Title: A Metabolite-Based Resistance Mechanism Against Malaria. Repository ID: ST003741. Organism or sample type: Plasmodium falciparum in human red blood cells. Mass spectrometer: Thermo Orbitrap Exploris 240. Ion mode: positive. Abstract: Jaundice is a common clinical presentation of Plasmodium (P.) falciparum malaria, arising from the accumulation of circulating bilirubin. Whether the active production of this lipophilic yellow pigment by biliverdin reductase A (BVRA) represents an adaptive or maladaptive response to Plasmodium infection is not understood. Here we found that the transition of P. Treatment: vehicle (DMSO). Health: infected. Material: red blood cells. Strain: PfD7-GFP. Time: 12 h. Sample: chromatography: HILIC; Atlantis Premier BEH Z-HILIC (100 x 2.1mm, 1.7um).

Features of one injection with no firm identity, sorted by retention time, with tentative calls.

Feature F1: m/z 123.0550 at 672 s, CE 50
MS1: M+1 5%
- (76.0942,14)
- (80.0493,20) [C5H6N+]
- (96.0441,5) [C5H6NO+]
- (123.0552,100) [precursor]
Annotation: Likely formula C6H6N2O ([M+H]+, ion C6H7N2O+). Estimated probability 0.85.
Structure candidates for C6H6N2O [M+H]+, most likely first: Nicotinamide, NC(=O)c1cccnc1: 49%; Isonicotinamide, NC(=O)c1ccncc1: 14%; 2-(nitrosomethyl)pyridine, O=NCc1ccccn1: 3%; not listed: 34%

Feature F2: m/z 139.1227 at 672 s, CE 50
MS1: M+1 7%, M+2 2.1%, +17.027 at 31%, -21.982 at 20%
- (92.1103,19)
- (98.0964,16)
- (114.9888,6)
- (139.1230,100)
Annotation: Best ion formula, uncertain: C8H15N2+.

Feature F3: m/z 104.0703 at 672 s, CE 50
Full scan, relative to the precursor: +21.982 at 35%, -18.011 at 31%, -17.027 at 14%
- (58.0651,97) [C3H8N+]
- (71.8978,56)
- (87.0441,100) [C4H7O2+]
- (104.0706,49) [precursor]
Annotation: Composition C4H10NO2+; not identified further. Estimated probability 1.00.
Structure candidates for C4H6O2 [M+NH4]+, most likely first: gamma-Butyrolactone, O=C1CCCO1: 30%; not listed: 70%

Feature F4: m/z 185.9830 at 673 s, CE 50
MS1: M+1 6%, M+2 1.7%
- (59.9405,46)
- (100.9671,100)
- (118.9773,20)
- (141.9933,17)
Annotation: Reads as inorganic or metal-containing ion. Estimated probability 0.80.

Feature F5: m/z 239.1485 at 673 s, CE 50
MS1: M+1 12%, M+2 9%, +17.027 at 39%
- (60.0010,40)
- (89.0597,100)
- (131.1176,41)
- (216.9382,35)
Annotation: Likely formula C10H22O6 ([M+H]+, ion C10H23O6+).

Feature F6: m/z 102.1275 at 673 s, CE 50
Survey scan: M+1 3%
- (46.0652,10) [C2H8N+]
- (50.0562,6)
- (74.0965,9) [C4H12N+]
- (102.1277,100) [precursor]
Annotation: Likely formula C6H15N ([M+H]+, ion C6H16N+). Class: Organonitrogen compounds. Estimated probability 0.85.
Structure candidates for C6H15N [M+H]+, most likely first: Triethylamine, CCN(CC)CC: 48%; hexylamine, CCCCCCN: 5%; not listed: 47%

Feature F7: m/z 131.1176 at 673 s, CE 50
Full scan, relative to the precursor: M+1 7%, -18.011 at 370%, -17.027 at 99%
- (72.1025,10)
- (88.0757,19) [C4H10NO+]
- (131.1179,100) [precursor]
Annotation: Likely formula C6H14N2O ([M+H]+, ion C6H15N2O+). A better scan would help confirm this. Estimated probability 0.82.
Structure candidates for C6H14N2O [M+H]+, most likely first: 1-Piperazineethanol, OCCN1CCNCC1: 23%; not listed: 77%

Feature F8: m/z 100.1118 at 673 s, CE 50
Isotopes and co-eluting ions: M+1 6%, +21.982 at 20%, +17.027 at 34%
- (55.0543,23) [C4H7+]
- (97.0141,8)
- (100.1119,100) [precursor]
Annotation: Composition C6H14N+; not identified further. A better scan would help confirm this. Estimated probability 0.98.

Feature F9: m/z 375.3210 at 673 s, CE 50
- (84.0808,60) [C5H10N+]
- (86.0965,100) [C5H12N+]
- (151.9691,40)
- (271.0843,32)
Annotation: Best ion formula, uncertain: C20H43N2O4+. Class: Carboxylic acids and derivatives. Estimated probability 0.61. The spectrum may be mixed.
Structure candidates for C20H39NO4 [M+NH4]+, most likely first: nonyl 2-[butoxycarbonyl(methyl)amino]-3-methylbutanoate, CCCCCCCCCOC(=O)C(C(C)C)N(C)C(=O)OCCCC: 10%; heptyl 2-[hexoxycarbonyl(methyl)amino]-3-methylbutanoate, CCCCCCCOC(=O)C(C(C)C)N(C)C(=O)OCCCCCC: 3%; not listed: 87%

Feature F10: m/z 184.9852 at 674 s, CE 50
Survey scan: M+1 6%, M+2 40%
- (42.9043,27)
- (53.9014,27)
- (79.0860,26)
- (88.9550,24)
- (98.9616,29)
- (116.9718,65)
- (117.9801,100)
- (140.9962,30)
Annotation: Reads as inorganic or metal-containing ion. Estimated probability 0.80.

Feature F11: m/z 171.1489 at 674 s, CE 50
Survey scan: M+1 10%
- (46.0653,100) [C2H8N+]
- (58.9230,20)
- (72.0444,76) [C3H6NO+]
- (89.0707,37) [C3H9N2O+]
- (160.8703,23)
- (171.1491,66) [precursor]
Annotation: Likely formula C9H18N2O ([M+H]+, ion C9H19N2O+). Class: Organic carbonic acids and derivatives. Estimated probability 0.72.
Structure candidates for C9H18N2O [M+H]+, most likely first: 3-Cyclohexyl-1,1-dimethylurea, CN(C)C(=O)NC1CCCCC1: 15%; not listed: 85%

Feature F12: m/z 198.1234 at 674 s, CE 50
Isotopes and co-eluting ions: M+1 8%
- (60.0585,12)
- (60.0808,18) [C3H10N+]
- (94.9379,11)
- (95.0602,100) [C5H7N2+]
- (98.0710,14) [C4H8N3+]
Annotation: Likely formula C9H15N3O2 ([M+H]+, ion C9H16N3O2+). Estimated probability 0.78.
Structure candidates for C9H15N3O2 [M+H]+, most likely first: Hercynine, C[N+](C)(C)C(Cc1cnc[nH]1)C(=O)[O-]: 16%; not listed: 84%

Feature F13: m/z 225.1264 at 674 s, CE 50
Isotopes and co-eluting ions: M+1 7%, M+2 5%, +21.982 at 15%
- (58.0651,100) [C3H8N+]
- (168.0692,60) [C5H14NO3S+]
- (198.2103,26)
- (225.1271,49) [precursor]
Annotation: Likely formula C8H20N2O3S ([M+H]+, ion C8H21N2O3S+). Estimated probability 0.74.

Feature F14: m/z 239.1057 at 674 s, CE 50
- (70.0653,19) [C4H8N+]
- (89.0598,59) [C4H9O2+]
- (131.1182,34) [C6H15N2O+]
- (239.1056,100) [precursor]
Annotation: [M+H]+ of C8H18N2O4S; a weak lead is 4-(2-Hydroxyethyl)-1-piperazineethanesulfonic acid, O=S(=O)(O)CCN1CCN(CCO)CC1 or something close to it. Estimated probability 0.53. The spectrum may be mixed.
Structure candidates for C8H18N2O4S [M+H]+, most likely first: 4-(2-Hydroxyethyl)-1-piperazineethanesulfonic acid, O=S(=O)(O)CCN1CCN(CCO)CC1: 48%; not listed: 52%

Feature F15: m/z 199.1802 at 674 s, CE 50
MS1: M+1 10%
- (53.9867,31)
- (74.0965,100) [C4H12N+]
- (74.1015,29)
- (100.0760,41) [C5H10NO+]
- (111.8708,29)
- (199.1807,40) [precursor]
Annotation: Likely formula C11H22N2O ([M+H]+, ion C11H23N2O+). Class: Organic carbonic acids and derivatives. Estimated probability 0.82.
Structure candidates for C11H22N2O [M+H]+, most likely first: 3-cyclohexyl-1,1-diethylurea, CCN(CC)C(=O)NC1CCCCC1: 37%; not listed: 63%

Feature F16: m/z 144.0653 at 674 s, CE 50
- (70.0648,31) [C4H8N+]
- (72.0808,81) [C4H10N+]
- (95.1115,25)
- (98.0601,41) [C5H8NO+]
- (144.0655,100) [precursor]
Annotation: Composition C6H10NO3+; not identified further. Class: Carboxylic acids and derivatives. Estimated probability 1.00. The spectrum may be mixed.
Structure candidates, most likely first: Aminoadipate, NC(CCCC(=O)O)C(=O)O as [M+H-H2O]+: 30%; 5,6-dimethylmorpholine-2,3-dione, CC1NC(=O)C(=O)OC1C as [M+H]+: 8%; Trimethadione, CN1C(=O)OC(C)(C)C1=O as [M+H]+: 3%; not listed: 59%

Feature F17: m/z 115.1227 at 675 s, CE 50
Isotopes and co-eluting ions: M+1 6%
- (55.0541,23) [C4H7+]
- (70.0652,10) [C4H8N+]
- (72.0808,100) [C4H10N+]
- (87.0918,5) [C4H11N2+]
Annotation: Likely formula C6H14N2 ([M+H]+, ion C6H15N2+). Estimated probability 0.74.
Structure candidates for C6H14N2 [M+H]+, most likely first: 2,4,5-trimethylimidazolidine, CC1NC(C)C(C)N1: 5%; 2-methyl-1,3-diazepane, CC1NCCCCN1: 4%; N'-ethenylbutane-1,4-diamine, C=CNCCCCN: 4%; 2-(aziridin-1-yl)-2-methylpropan-1-amine, CC(C)(CN)N1CC1: 3%; not listed: 84%

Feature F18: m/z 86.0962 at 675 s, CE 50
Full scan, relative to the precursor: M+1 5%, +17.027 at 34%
- (44.0494,44) [C2H6N+]
- (71.9358,29)
- (86.0965,100) [precursor]
Annotation: Likely formula C5H11N ([M+H]+, ion C5H12N+). A better scan would help confirm this. Estimated probability 0.82.
Structure candidates, most likely first: Piperidine, C1CCNCC1 as [M+H]+: 28%; 4-aminopentan-2-ol, CC(N)CC(C)O as [M+H-H2O]+: 5%; 3-methylbutan-1-imine, CC(C)CC=N as [M+H]+: 3%; not listed: 64%

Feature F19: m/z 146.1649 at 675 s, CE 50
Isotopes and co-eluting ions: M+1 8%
- (60.0799,11) [C3H10N+]
- (72.0806,100) [C4H10N+]
- (92.9302,11)
- (100.0184,12)
- (104.8708,12)
- (112.1126,24)
- (132.0675,11)
Annotation: [M+H]+ of C7H19N3; best candidate, uncertain: spermidine, NCCCCNCCCN. Class: Organonitrogen compounds. Estimated probability 0.53.
Structure candidates for C7H19N3 [M+H]+, most likely first: spermidine, NCCCCNCCCN: 53%; not listed: 47%

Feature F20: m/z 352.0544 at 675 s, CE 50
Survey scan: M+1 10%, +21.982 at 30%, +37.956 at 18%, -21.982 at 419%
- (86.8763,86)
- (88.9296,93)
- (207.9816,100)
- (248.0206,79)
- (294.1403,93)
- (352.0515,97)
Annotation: Reads as inorganic or metal-containing ion. Estimated probability 0.65.

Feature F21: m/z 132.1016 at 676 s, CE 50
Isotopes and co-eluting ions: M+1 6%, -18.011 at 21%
- (44.0495,10) [C2H6N+]
- (69.0698,7) [C5H9+]
- (86.0964,100) [C5H12N+]
- (132.1024,6) [precursor]
Annotation: Likely Leucine, CC(C)CC(N)C(=O)O or a close isomer (C6H13NO2, [M+H]+). Class: Carboxylic acids and derivatives. Estimated probability 0.82.
Structure candidates for C6H13NO2 [M+H]+, most likely first: Leucine, CC(C)CC(N)C(=O)O: 82%; not listed: 18%

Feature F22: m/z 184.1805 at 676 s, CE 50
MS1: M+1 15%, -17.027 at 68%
- (50.9129,69)
- (72.0807,100) [C4H10N+]
- (81.8865,63)
- (113.1074,93) [C6H13N2+]
Annotation: Likely formula C10H21N3 ([M+H]+, ion C10H22N3+). Estimated probability 0.73.

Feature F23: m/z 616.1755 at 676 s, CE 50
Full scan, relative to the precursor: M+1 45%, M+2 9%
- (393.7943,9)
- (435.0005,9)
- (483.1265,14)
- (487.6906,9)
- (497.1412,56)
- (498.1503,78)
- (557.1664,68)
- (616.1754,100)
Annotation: Tentative formulas, best first: C24H36NNaO14P+ (76% of fragment height). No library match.

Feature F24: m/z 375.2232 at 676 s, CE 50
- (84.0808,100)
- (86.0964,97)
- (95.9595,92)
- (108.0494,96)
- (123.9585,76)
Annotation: Composition C16H31N4O6+; not identified further. A better scan would help confirm this. Some main peaks are unassigned, so the spectrum may be mixed. The spectrum may be mixed.

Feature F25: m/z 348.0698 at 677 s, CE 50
- (60.9885,8)
- (84.0808,13) [C5H10N+]
- (112.1000,8)
- (112.1530,7)
- (113.1029,9)
- (136.0617,100) [C5H6N5+]
- (245.2057,7)
- (310.0124,7)
- (313.3084,7)
Annotation: Likely formula C10H14N5O7P ([M+H]+, ion C10H15N5O7P+). Estimated probability 0.74. The spectrum may be mixed.
Structure candidates for C10H14N5O7P [M+H]+, most likely first: 2'-Adenylic acid, Nc1ncnc2c1ncn2C1OC(CO)C(O)C1OP(=O)(O)O: 30%; not listed: 70%
